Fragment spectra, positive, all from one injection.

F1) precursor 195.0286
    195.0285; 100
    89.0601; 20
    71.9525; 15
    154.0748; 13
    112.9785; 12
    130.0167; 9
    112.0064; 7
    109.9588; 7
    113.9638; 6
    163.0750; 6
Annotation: Not annotated. Observed at 1969 s.

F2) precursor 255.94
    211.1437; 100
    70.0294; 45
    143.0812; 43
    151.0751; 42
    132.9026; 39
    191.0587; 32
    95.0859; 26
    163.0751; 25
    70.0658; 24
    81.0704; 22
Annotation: Not annotated. Observed at 1964 s.

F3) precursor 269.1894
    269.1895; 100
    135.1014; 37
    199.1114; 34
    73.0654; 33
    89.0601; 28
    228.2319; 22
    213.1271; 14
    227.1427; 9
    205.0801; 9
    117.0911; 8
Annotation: By mass alone: 135.1014 C6H15O3+. Observed at 1974 s.

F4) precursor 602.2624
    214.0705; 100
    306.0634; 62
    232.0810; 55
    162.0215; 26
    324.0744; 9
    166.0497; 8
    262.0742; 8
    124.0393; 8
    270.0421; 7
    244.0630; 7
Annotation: By mass alone: 124.0393 C6H6NO2+. Observed at 1969 s.

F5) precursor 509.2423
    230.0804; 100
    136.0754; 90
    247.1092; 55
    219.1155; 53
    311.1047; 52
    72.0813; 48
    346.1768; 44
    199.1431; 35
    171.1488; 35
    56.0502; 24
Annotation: By mass alone: 171.1488 C9H19N2O+, 136.0754 C8H10NO+. Commonly read as 136.0754 (tyrosine immonium), though other structures fit. Observed at 1965 s.

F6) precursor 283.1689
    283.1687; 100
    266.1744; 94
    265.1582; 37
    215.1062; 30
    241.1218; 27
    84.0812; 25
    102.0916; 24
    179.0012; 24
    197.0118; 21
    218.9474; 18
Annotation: Reads as calcium adduct ion (CaC11H28N2O2Na+). Observed at 1962 s.

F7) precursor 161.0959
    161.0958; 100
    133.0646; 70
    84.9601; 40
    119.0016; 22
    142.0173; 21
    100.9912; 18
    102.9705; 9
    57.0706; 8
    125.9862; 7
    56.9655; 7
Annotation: No annotation. Observed at 1968 s.

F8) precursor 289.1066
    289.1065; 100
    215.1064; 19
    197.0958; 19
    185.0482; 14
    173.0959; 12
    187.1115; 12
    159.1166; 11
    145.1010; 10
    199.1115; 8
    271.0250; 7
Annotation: Reads as calcium adduct ion (CaC8H22N2O5Na+). Observed at 1977 s.

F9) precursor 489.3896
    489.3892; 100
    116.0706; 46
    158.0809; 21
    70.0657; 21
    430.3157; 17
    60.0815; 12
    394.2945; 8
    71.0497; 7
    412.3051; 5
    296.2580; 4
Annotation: By mass alone: 158.0809 C7H12NO3+, 116.0706 C5H10NO2+. Observed at 1974 s.

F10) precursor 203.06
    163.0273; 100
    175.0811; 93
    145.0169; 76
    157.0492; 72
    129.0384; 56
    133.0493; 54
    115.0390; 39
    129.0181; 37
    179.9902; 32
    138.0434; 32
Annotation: Unassigned. Observed at 1971 s.

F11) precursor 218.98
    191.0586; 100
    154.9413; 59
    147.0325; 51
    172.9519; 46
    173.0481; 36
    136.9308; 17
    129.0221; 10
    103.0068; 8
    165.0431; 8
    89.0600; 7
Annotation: Unassigned. Observed at 1962 s.

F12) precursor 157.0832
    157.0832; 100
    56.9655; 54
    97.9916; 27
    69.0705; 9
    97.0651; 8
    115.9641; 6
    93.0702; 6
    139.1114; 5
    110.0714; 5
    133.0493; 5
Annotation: By mass alone: 110.0714 C5H8N3+. Observed at 1957 s.

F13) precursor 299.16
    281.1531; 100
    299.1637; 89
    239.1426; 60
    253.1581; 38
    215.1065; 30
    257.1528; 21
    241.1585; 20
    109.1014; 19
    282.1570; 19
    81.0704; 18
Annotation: By mass alone: 109.1014 C8H13+. Observed at 1960 s.

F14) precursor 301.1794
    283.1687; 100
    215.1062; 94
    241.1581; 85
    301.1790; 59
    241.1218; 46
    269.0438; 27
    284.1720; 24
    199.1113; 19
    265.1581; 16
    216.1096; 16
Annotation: Not annotated. Observed at 1972 s.

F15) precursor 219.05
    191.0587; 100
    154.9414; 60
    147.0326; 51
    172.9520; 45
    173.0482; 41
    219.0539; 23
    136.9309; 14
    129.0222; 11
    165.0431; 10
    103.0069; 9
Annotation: No confident match or formula. Observed at 1968 s.

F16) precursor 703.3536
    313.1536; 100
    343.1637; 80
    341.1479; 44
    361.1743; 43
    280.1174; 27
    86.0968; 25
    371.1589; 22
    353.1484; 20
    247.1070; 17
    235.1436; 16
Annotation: By mass alone: 86.0968 C5H12N+. Commonly read as 86.0968 (leucine or isoleucine immonium), though other structures fit. Observed at 1955 s.

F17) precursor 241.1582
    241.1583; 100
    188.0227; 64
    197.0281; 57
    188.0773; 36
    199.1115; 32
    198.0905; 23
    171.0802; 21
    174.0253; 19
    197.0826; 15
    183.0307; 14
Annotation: Unassigned. Observed at 1958 s.

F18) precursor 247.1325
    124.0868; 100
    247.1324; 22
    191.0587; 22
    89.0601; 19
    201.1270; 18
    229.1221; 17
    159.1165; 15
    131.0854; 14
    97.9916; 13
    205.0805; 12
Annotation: By mass alone: 159.1165 C12H15+, 131.0854 C10H11+, 124.0868 C6H10N3+, 89.0601 C4H9O2+. Commonly read as 89.0601 (polyethylene glycol unit), though other structures fit. Observed at 1976 s.

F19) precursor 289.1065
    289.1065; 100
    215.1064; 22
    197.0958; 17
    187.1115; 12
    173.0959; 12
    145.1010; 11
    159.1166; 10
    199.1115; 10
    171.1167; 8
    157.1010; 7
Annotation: By mass alone: 171.1167 C13H15+, 159.1166 C12H15+, 157.1010 C12H13+, 145.1010 C11H13+. Observed at 1956 s.

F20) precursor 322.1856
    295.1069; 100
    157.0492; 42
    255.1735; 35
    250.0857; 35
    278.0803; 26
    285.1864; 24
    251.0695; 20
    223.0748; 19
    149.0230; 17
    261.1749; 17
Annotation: Not annotated. Observed at 1956 s.

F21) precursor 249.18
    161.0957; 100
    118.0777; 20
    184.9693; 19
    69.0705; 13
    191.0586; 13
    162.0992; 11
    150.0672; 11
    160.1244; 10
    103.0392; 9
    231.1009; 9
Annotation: By mass alone: 103.0392 C4H7O3+. Observed at 1954 s.

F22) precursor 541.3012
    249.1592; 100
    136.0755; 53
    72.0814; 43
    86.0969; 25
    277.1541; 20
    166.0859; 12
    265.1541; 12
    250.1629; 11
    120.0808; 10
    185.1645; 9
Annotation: By mass alone: 136.0755 C8H10NO+, 120.0808 C8H10N+. Commonly read as 136.0755 (tyrosine immonium), though other structures fit. Observed at 1963 s.

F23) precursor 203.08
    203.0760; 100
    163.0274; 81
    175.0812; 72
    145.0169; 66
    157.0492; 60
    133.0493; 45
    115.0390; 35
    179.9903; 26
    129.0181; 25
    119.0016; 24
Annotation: By mass alone: 157.0492 C7H9O4+, 133.0493 C5H9O4+, 129.0181 C5H5O4+. Observed at 1963 s.

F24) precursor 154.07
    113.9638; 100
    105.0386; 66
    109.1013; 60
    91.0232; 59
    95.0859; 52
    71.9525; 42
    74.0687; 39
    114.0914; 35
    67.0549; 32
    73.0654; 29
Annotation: By mass alone: 95.0859 C7H11+. Observed at 1970 s.

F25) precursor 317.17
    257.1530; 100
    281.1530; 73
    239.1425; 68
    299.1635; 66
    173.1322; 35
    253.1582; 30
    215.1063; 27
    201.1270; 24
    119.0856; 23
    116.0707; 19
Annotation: By mass alone: 119.0856 C9H11+, 116.0707 C5H10NO2+. Observed at 1973 s.

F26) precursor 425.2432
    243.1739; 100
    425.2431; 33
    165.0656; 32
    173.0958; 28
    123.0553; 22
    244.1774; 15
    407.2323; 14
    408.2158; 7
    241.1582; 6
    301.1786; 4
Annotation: By mass alone: 123.0553 C6H7N2O+. Observed at 1966 s.

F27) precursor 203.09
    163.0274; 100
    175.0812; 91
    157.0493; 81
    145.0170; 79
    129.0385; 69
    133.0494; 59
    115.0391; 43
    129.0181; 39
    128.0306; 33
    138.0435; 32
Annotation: By mass alone: 157.0493 C7H9O4+, 133.0494 C5H9O4+, 129.0181 C5H5O4+, 115.0391 C5H7O3+. Observed at 1973 s.

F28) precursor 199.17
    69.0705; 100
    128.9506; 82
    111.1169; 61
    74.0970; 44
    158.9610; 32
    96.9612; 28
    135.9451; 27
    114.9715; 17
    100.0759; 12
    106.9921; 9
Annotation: By mass alone: 111.1169 C8H15+. Observed at 1970 s.

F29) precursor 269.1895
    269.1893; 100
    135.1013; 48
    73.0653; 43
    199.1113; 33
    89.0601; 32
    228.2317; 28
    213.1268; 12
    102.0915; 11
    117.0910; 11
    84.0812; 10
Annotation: Possibly a dimer of the ion at 135.1013. By mass alone: 135.1013 C6H15O3+. Observed at 1954 s.

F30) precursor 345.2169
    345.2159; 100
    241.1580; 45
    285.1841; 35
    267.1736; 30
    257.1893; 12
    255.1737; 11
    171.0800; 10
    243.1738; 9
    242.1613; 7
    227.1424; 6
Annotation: By mass alone: 171.0800 C12H11O+. Observed at 1958 s.

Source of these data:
Species: Aspergillus wentii
Mass spectrometer: Q Exactive
Study: FAC-MS A terreus
Repository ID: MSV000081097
